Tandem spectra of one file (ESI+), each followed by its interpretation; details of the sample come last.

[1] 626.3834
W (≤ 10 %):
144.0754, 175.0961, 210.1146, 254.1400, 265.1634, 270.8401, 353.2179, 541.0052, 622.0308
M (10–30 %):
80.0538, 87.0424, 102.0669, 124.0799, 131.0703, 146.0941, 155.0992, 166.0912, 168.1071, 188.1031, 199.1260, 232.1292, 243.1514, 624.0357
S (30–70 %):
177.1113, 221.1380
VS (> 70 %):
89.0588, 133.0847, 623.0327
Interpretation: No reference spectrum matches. Formula: undetermined. Low-mass fragments fit 131.0703 C6H11O3+, 89.0588 C4H9O2+. Often a marker: 89.0588 (polyethylene glycol unit); isomers are possible. It comes off at 256 s.

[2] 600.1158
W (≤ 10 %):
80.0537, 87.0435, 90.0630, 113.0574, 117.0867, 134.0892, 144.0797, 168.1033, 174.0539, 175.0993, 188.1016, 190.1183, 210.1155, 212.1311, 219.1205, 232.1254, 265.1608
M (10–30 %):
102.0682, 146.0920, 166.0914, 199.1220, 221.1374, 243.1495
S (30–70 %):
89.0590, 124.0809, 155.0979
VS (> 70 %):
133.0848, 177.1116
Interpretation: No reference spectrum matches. Formula: undetermined. Low-mass fragments fit 144.0797 C10H10N+, 89.0590 C4H9O2+, 87.0435 C4H7O2+. Often a marker: 89.0590 (polyethylene glycol unit); isomers are possible. It comes off at 256 s.

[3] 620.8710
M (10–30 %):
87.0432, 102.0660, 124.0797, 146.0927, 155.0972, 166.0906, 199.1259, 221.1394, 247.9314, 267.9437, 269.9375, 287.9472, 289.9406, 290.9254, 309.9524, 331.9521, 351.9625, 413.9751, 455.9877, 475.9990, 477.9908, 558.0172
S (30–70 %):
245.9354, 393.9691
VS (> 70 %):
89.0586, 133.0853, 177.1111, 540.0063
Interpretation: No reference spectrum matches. Formula: undetermined. Low-mass fragments fit 89.0586 C4H9O2+, 87.0432 C4H7O2+. Often a marker: 89.0586 (polyethylene glycol unit); isomers are possible. It comes off at 256 s.

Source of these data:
Source: Homo sapiens
MS platform: maXis impact HD
Study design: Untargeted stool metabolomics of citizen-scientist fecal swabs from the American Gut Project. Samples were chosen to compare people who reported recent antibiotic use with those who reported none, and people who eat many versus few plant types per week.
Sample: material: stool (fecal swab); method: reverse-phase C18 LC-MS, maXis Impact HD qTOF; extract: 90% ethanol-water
Dataset: American Gut Phase 1 - Metabolomics
Accession: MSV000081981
